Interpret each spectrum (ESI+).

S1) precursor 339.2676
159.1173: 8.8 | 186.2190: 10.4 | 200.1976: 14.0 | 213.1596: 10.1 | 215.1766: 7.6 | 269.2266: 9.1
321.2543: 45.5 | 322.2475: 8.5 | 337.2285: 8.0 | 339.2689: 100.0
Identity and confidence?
Best ion formula, uncertain: C24H35O+. This scan alone may not settle the call. Observed at 6.9 min.

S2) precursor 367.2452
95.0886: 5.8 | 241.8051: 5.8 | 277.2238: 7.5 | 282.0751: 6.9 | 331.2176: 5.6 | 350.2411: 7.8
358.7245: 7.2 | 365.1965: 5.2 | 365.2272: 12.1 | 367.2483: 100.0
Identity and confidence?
Formula: undetermined. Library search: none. Observed at 7.1 min.

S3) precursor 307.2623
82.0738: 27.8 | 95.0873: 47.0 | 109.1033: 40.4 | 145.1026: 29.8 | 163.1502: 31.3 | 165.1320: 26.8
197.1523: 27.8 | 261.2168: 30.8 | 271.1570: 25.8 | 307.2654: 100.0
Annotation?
Formula: undetermined. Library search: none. Observed at 7.1 min.

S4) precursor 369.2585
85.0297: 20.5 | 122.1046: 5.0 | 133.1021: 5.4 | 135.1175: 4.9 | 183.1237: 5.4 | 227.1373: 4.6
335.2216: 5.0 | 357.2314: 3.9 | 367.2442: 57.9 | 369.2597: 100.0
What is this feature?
Fragments with one fitting formula: 135.1175 C10H15+, 133.1021 C10H13+. Formula: undetermined. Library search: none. Observed at 7.2 min.

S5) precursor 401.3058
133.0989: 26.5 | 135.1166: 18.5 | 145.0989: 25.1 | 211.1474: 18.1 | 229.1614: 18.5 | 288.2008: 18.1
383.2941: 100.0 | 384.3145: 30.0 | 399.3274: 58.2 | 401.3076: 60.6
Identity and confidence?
Best ion formula, uncertain: C26H41O3+. Some main peaks are unassigned, so the spectrum may be mixed. Observed at 7.3 min.

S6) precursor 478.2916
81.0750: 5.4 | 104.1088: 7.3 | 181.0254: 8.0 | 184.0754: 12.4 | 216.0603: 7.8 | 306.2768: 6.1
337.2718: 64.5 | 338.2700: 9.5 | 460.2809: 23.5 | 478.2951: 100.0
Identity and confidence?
Composition C23H45NO7P+; not identified further. Observed at 7.3 min.

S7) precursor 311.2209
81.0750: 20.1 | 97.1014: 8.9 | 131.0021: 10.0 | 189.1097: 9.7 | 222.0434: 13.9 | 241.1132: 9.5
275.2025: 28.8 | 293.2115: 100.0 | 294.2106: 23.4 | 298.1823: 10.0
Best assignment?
Ion C18H31O4+, likely [M+H]+ of C18H30O4; structure open. Observed at 7.3 min.
Peaks: m/z 97.1014 C7H13+; m/z 275.2025 C18H27O2+; m/z 293.2115 C18H29O3+

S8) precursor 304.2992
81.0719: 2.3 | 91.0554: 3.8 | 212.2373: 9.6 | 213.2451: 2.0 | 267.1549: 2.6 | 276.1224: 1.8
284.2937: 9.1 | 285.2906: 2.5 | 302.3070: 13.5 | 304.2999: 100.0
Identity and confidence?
Best ion formula, uncertain: C21H38N+. Observed at 7.4 min.

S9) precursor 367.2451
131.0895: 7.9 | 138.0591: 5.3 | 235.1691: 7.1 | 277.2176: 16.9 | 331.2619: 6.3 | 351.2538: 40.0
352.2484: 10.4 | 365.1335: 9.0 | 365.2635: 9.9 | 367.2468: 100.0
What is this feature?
Best ion formula, uncertain: C19H36NaO5+. Observed at 7.5 min.

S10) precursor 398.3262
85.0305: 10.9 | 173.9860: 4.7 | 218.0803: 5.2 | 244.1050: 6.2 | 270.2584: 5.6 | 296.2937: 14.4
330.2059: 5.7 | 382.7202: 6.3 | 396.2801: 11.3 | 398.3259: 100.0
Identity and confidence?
Composition C23H44NO4+; not identified further. This scan alone may not settle the call. Observed at 7.5 min.

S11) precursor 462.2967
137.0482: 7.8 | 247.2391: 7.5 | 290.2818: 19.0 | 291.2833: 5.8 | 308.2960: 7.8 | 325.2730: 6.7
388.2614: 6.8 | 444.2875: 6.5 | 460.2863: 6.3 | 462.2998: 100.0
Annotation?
Best ion formula, uncertain: C23H45NO6P+. This scan alone may not settle the call. Observed at 7.5 min.

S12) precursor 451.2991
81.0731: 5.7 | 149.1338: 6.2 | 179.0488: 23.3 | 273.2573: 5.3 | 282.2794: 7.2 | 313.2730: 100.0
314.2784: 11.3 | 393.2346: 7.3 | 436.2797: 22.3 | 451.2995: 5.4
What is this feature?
Best ion formula, uncertain: C25H43N2O3S+. This scan alone may not settle the call. Observed at 7.6 min.

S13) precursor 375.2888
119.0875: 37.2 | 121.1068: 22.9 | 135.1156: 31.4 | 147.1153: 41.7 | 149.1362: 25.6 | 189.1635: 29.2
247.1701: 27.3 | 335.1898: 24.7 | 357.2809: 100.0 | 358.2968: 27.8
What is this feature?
Composition C24H39O3+; not identified further. Some main peaks are unassigned, so the spectrum may be mixed. Observed at 7.7 min.

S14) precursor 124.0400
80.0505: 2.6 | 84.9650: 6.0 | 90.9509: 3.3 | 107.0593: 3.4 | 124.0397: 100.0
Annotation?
Ion C6H6NO2+, likely [M+H]+ of C6H5NO2; structure open. Observed at 7.7 min.

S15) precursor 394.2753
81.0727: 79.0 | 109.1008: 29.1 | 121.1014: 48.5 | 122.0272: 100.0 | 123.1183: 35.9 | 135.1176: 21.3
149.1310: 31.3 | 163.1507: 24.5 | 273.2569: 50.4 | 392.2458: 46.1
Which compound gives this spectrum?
Best ion formula, uncertain: C23H40NO2S+. This scan alone may not settle the call. Observed at 7.7 min.

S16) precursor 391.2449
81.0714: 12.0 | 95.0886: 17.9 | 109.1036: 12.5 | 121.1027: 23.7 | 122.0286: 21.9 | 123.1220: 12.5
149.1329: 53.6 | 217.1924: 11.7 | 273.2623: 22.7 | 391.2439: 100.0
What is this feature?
Fragments with one fitting formula: 149.1329 C11H17+. Formula: undetermined. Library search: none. Observed at 7.8 min.

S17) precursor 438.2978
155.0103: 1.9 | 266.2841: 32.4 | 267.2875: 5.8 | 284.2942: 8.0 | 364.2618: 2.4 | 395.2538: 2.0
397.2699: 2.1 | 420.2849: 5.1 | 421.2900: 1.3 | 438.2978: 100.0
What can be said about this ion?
Ion C21H45NO6P+, likely [M+H]+ of C21H44NO6P; structure open. This scan alone may not settle the call. Observed at 7.8 min.
Peaks: m/z 155.0103 C3H8O5P+; m/z 266.2841 C18H36N+; m/z 364.2618 C18H39NO4P+; m/z 438.2978 C21H45NO6P+ precursor

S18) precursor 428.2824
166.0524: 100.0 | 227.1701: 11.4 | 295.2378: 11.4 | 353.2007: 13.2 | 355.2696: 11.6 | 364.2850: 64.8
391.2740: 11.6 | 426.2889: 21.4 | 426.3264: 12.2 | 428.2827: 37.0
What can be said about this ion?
Composition C23H42NO4S+; not identified further. This scan alone may not settle the call. Observed at 8.0 min.

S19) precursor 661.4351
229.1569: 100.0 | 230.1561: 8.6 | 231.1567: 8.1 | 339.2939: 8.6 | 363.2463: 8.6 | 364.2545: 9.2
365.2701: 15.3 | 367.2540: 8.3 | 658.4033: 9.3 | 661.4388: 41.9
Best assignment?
Best ion formula, uncertain: C36H61N4O5S+. This scan alone may not settle the call. Observed at 8.1 min.

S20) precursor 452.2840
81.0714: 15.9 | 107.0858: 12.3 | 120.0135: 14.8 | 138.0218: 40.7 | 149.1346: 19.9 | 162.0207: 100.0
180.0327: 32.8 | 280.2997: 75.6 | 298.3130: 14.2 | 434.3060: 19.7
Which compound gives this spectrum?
Best ion formula, uncertain: C25H42NO4S+. This scan alone may not settle the call. Observed at 8.2 min.

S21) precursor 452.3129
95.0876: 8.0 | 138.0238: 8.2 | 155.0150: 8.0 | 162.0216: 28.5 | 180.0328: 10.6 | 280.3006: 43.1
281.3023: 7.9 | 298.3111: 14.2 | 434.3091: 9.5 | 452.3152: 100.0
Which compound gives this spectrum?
Best ion formula, uncertain: C22H47NO6P+. This scan alone may not settle the call. Observed at 8.3 min.

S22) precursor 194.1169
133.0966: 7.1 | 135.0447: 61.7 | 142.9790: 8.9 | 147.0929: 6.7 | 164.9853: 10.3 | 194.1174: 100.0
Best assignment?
Best ion formula, uncertain: C11H16NO2+. Observed at 8.3 min.
Peaks: m/z 135.0447 C8H7O2+; m/z 194.1174 C11H16NO2+ precursor

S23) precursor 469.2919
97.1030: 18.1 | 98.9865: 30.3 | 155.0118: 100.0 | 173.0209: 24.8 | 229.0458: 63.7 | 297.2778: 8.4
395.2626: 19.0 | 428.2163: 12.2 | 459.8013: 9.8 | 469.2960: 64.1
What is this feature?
Best ion formula, uncertain: C22H46O8P+. This scan alone may not settle the call. Observed at 8.3 min.

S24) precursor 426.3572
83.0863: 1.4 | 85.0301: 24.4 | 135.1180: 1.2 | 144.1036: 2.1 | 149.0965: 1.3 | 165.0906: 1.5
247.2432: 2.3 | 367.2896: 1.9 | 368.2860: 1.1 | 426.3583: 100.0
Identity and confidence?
Composition C25H48NO4+; not identified further. This scan alone may not settle the call. Observed at 8.3 min.

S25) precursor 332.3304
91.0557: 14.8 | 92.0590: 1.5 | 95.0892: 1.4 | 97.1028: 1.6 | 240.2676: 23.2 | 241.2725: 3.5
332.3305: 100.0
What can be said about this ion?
Composition C23H42N+; not identified further. This scan alone may not settle the call. Observed at 8.4 min.

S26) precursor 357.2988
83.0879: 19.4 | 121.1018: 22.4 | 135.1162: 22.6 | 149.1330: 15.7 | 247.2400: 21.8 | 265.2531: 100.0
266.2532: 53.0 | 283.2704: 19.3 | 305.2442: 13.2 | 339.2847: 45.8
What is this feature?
Composition C21H41O4+; not identified further. This scan alone may not settle the call. Observed at 8.5 min.

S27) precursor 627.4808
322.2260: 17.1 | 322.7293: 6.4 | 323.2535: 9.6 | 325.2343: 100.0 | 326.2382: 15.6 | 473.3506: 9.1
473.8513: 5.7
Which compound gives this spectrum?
Best ion formula, uncertain: C34H68NaO8+. This scan alone may not settle the call. Observed at 8.6 min.

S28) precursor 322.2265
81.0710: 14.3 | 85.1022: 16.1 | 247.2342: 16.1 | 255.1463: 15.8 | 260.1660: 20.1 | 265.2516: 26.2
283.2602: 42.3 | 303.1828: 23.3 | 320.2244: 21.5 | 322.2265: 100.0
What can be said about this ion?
Fragments with one fitting formula: 85.1022 C6H13+. Formula: undetermined. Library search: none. Observed at 8.6 min.

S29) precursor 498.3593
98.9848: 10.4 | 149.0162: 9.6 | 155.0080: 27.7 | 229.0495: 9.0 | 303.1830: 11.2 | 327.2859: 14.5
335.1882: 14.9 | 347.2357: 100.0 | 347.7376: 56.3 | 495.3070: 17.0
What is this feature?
Formula: undetermined. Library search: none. Observed at 8.7 min.

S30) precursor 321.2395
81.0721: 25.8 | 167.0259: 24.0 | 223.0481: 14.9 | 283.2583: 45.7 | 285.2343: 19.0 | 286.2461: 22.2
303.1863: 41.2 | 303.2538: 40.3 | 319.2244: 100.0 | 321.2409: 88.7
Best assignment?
Composition C18H34NaO3+; not identified further. This ion alone may not settle the call. Some main peaks are unassigned, so the spectrum may be mixed. Observed at 8.7 min.

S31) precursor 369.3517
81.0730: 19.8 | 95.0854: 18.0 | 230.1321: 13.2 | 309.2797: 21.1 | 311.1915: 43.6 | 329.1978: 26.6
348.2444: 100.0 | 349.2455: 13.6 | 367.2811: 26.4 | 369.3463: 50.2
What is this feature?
Fragments with one fitting formula: 95.0854 C7H11+. Formula: undetermined. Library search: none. Observed at 9.0 min.

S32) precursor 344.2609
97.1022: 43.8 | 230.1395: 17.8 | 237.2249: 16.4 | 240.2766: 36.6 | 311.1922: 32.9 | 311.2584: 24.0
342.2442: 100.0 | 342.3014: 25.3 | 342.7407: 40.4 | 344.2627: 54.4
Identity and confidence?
Fragments with one fitting formula: 97.1022 C7H13+. Formula: undetermined. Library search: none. Observed at 9.0 min.

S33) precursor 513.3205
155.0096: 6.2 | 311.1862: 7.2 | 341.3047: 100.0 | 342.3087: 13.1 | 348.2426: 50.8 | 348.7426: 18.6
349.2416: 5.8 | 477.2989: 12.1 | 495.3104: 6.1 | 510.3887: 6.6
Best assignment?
Best ion formula, uncertain: C24H50O9P+. This scan alone may not settle the call. Observed at 9.0 min.

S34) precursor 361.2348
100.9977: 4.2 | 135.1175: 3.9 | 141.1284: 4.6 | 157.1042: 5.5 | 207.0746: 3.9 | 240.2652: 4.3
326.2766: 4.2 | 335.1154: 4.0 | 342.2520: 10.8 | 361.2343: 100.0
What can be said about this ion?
Best ion formula, uncertain: C20H34NaO4+. Observed at 9.0 min.

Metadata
Species: Mus musculus
Instrument: maXis
Preparation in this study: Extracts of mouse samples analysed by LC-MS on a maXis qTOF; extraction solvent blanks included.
Model: STAM
Genotype: wild type
Project: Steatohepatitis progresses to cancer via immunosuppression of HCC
